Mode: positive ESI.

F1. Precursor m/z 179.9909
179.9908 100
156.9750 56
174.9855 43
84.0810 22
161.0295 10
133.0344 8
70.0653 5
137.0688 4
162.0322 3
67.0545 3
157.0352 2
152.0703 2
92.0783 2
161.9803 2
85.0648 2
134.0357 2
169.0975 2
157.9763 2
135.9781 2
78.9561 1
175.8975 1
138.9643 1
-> No confident formula. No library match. Retention time: 0.2 min.

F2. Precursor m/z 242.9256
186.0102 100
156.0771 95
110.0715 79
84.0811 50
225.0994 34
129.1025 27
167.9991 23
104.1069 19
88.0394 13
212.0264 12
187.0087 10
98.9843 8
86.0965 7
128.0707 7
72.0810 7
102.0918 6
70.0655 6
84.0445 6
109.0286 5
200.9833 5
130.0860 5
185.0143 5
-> No confident formula. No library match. Retention time: 0.2 min.

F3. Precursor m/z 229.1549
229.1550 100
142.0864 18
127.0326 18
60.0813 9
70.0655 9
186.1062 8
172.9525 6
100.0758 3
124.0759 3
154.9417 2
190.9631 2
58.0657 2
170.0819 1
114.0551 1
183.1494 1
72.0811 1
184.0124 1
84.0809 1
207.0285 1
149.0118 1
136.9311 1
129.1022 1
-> Composition C11H21N2O3+; not identified further. This scan alone may not settle the call. Estimated probability 0.97. Retention time: 0.2 min.
Candidates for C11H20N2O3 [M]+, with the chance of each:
  Tmap, CC(C(=O)N1CCCC1C(=O)[O-])[N+](C)(C)C (0.30)
  other (0.70)

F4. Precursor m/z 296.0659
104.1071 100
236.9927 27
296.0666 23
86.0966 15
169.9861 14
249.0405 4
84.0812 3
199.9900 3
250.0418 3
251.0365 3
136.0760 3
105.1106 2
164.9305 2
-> Losses from the precursor: C3H9N to 236.9927. Main product ions: 236.9927 C5H11KO6P+, 104.1071 C5H14NO+, 86.0966 C5H12N+. Likely Glycero-3-phosphocholine, C[N+](C)(C)CCOP(=O)([O-])OCC(O)CO (C8H20NO6P, [M+K]+). Class: Glycerophospholipids. Estimated probability 0.82. Retention time: 0.3 min.
Candidates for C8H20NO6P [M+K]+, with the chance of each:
  Glycero-3-phosphocholine, C[N+](C)(C)CCOP(=O)([O-])OCC(O)CO (0.82)
  other (0.18)

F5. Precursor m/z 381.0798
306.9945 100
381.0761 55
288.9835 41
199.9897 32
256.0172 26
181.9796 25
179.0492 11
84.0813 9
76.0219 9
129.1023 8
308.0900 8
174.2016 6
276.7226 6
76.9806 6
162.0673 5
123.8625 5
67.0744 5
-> Fragments with one fitting formula: 129.1023 C6H13N2O+, 84.0813 C5H10N+. No confident formula. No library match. Retention time: 0.3 min.

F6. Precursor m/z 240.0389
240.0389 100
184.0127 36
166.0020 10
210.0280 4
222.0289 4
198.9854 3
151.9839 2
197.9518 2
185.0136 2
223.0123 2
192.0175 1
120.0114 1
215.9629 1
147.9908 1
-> Losses from the precursor: H2O to 222.0289, CH2O to 210.0280. No confident formula. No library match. Retention time: 0.3 min.

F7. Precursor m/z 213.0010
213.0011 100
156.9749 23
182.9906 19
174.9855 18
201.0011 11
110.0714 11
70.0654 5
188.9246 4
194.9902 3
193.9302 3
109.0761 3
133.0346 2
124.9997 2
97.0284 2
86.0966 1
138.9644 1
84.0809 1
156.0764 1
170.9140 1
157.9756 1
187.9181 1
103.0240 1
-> Losses from the precursor: H2O to 194.9902, CH2O to 182.9906, HPO3 to 133.0346. No confident formula. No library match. Retention time: 0.3 min.

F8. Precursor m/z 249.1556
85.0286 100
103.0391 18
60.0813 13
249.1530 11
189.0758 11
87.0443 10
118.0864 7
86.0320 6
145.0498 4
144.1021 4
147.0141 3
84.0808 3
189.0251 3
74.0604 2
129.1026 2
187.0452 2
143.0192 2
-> Fragments with one fitting formula: 118.0864 C5H12NO2+, 87.0443 C4H7O2+, 85.0286 C4H5O2+, 60.0813 C3H10N+. Ranked ion formulas (unconfirmed): C9H21N4O4+, score 0.22. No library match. Retention time: 0.3 min.

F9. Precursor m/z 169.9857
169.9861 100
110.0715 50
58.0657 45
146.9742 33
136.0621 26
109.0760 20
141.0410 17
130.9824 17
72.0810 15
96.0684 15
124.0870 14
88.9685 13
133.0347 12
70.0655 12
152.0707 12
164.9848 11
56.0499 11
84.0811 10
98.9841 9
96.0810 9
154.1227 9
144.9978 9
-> No confident formula. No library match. Retention time: 0.3 min.

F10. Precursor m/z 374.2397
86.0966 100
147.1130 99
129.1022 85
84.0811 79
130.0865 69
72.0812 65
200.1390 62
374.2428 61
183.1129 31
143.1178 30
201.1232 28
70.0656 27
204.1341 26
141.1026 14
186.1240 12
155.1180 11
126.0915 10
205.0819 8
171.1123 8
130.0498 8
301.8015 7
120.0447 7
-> Fragments with one fitting formula: 147.1130 C6H15N2O2+, 130.0865 C6H12NO2+, 129.1022 C6H13N2O+, 86.0966 C5H12N+, 84.0811 C5H10N+. Ranked ion formulas (unconfirmed): C16H32N5O5+, score 0.37. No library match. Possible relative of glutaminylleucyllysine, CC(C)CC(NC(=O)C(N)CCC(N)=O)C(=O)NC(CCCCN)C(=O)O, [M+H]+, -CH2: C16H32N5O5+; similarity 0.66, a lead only. Retention time: 0.3 min.

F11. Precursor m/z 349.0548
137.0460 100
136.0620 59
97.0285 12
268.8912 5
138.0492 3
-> Main product ions: 137.0460 C5H5N4O+, 97.0285 C5H5O2+. [M+H]+ of C10H13N4O8P; best candidate, uncertain: Inosine-5'-monophosphate, O=c1nc[nH]c2c1ncn2C1OC(COP(=O)(O)O)C(O)C1O. Class: Purine nucleotides. Estimated probability 0.68. Retention time: 0.3 min.
Candidates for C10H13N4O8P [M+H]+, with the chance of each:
  Inosine-5'-monophosphate, O=c1nc[nH]c2c1ncn2C1OC(COP(=O)(O)O)C(O)C1O (0.68)
  other (0.32)

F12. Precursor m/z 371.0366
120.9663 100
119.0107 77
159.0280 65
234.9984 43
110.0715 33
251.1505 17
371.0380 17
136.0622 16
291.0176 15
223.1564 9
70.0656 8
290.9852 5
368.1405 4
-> Fragment formulas: 159.0280 C5H4N4NaO+, 119.0107 C5H4NaO2+, 110.0715 C5H8N3+, 70.0656 C4H8N+. Likely Inosine-5'-monophosphate, O=c1nc[nH]c2c1ncn2C1OC(COP(=O)(O)O)C(O)C1O (C10H13N4O8P, [M+Na]+). Class: Purine nucleotides. Estimated probability 0.71. Retention time: 0.3 min.
Candidates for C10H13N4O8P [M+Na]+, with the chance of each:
  Inosine-5'-monophosphate, O=c1nc[nH]c2c1ncn2C1OC(COP(=O)(O)O)C(O)C1O (0.71)
  other (0.29)

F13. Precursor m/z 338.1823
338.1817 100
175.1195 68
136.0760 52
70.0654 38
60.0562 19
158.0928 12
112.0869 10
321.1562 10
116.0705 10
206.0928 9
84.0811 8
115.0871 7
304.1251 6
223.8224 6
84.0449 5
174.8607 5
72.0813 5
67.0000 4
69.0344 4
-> Losses from the precursor: NH3 to 321.1562. Assigned ions: 175.1195 C6H15N4O2+, 136.0760 C8H10NO+, 70.0654 C4H8N+. [M+H]+ of C15H23N5O4; probably Kyotorphin, N=C(N)NCCCC(NC(=O)C(N)Cc1ccc(O)cc1)C(=O)O or a near isomer. Class: Carboxylic acids and derivatives. Estimated probability 0.80. Retention time: 0.4 min.
Candidates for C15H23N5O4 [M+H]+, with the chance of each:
  Kyotorphin, N=C(N)NCCCC(NC(=O)C(N)Cc1ccc(O)cc1)C(=O)O (0.80)
  other (0.20)

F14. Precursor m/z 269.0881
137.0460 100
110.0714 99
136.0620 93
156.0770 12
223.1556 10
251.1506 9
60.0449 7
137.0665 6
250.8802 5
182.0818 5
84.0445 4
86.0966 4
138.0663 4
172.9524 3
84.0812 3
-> Losses from the precursor: C5H8O4 to 137.0460. Assigned ions: 137.0460 C5H5N4O+, 110.0714 C5H8N3+. Likely Inosine, O=c1nc[nH]c2c1ncn2C1OC(CO)C(O)C1O (C10H12N4O5, [M+H]+). Class: Purine nucleosides. Estimated probability 0.84. Retention time: 0.4 min.
Candidates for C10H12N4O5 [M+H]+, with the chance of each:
  Inosine, O=c1nc[nH]c2c1ncn2C1OC(CO)C(O)C1O (0.84)
  Allopurinol riboside, OCC1OC(n2ncc3c(O)ncnc32)C(O)C1O (0.07)
  other (0.09)

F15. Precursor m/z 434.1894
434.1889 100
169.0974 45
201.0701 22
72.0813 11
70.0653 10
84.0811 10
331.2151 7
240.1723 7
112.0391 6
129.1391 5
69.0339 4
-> Tentative composition C17H32N5O4S2+. Estimated probability 0.64. Retention time: 0.4 min.

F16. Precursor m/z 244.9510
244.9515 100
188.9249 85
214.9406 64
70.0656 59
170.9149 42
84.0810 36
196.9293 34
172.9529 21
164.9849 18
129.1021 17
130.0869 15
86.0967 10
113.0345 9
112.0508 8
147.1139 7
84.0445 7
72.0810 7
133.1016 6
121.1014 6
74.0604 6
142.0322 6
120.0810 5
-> Likely inorganic or metal-containing ion. This scan alone may not settle the call. Estimated probability 0.78. Retention time: 0.4 min.

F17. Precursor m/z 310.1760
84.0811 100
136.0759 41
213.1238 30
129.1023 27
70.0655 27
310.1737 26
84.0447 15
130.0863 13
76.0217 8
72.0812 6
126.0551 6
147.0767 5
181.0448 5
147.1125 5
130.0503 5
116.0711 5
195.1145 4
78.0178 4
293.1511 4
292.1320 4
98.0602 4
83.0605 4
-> Assigned ions: 136.0759 C8H10NO+, 84.0811 C5H10N+. Tentatively Pro-Pro-Pro, O=C(O)C1CCCN1C(=O)C1CCCN1C(=O)C1CCCN1 or a related isomer (C15H23N3O4, [M+H]+). Class: Polypeptides. Estimated probability 0.68. Retention time: 0.4 min.
Candidates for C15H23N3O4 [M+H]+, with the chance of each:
  Pro-Pro-Pro, O=C(O)C1CCCN1C(=O)C1CCCN1C(=O)C1CCCN1 (0.68)
  other (0.32)

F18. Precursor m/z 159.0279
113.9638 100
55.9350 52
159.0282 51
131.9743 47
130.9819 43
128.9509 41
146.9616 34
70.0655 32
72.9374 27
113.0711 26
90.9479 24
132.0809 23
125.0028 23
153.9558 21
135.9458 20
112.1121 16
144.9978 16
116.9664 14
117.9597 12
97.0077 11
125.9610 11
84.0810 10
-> Likely inorganic or metal-containing ion. May be an in-source fragment. Estimated probability 0.80. Retention time: 0.4 min.

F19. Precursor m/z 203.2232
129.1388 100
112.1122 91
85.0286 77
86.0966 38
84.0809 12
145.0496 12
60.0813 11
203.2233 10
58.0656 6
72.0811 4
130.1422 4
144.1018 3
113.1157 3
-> C10H26N4, seen as [M+H]+; assigned to Spermine, NCCCNCCCCNCCCN. Some main peaks are unassigned, so the spectrum may be mixed. Retention time: 0.4 min.

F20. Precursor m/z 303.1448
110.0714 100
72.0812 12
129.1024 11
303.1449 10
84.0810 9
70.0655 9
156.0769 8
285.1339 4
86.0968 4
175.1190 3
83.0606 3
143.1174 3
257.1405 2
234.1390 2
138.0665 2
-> Main product ions: 129.1024 C6H13N2O+, 110.0714 C5H8N3+, 84.0810 C5H10N+, 72.0812 C4H10N+. Tentatively Histidinyl-Phenylalanine, NC(Cc1cnc[nH]1)C(=O)NC(Cc1ccccc1)C(=O)O or a related isomer (C15H18N4O3, [M+H]+). Class: Carboxylic acids and derivatives. Estimated probability 0.52. Retention time: 0.4 min.
Candidates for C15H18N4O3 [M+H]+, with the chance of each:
  Histidinyl-Phenylalanine, NC(Cc1cnc[nH]1)C(=O)NC(Cc1ccccc1)C(=O)O (0.34)
  Phe-his, NC(Cc1ccccc1)C(=O)NC(Cc1cnc[nH]1)C(=O)O (0.05)
  other (0.61)

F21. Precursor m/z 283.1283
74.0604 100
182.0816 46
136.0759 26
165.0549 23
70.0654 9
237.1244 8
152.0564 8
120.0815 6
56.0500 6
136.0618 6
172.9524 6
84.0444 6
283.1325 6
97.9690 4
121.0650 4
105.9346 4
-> Fragments: 237.1244 C12H17N2O3+, 182.0816 C9H12NO3+, 165.0549 C9H9O3+, 136.0759 C8H10NO+, 74.0604 C3H8NO+, 70.0654 C4H8N+. [M+H]+ of C13H18N2O5; probably Thr-Tyr, CC(O)C(N)C(=O)NC(Cc1ccc(O)cc1)C(=O)O or a near isomer. Class: Carboxylic acids and derivatives. Estimated probability 0.75. Retention time: 0.4 min.
Candidates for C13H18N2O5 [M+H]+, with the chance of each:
  Thr-Tyr, CC(O)C(N)C(=O)NC(Cc1ccc(O)cc1)C(=O)O (0.75)
  other (0.25)

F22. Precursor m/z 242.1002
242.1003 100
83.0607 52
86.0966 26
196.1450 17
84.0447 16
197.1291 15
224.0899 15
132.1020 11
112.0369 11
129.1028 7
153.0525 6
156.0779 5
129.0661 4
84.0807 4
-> Losses from the precursor: H2O to 224.0899. Assigned ions: 224.0899 C9H15NNaO4+, 132.1020 C6H14NO2+, 86.0966 C5H12N+, 84.0447 C4H6NO+. Composition C9H17NNaO5+; not identified further. Retention time: 0.5 min.

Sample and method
Organism: Mus musculus
MS platform: Q Exactive
Extract: methanol-water (1:1)
Method: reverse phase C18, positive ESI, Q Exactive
Dataset: ABX 3D Mouse Plates 1-16
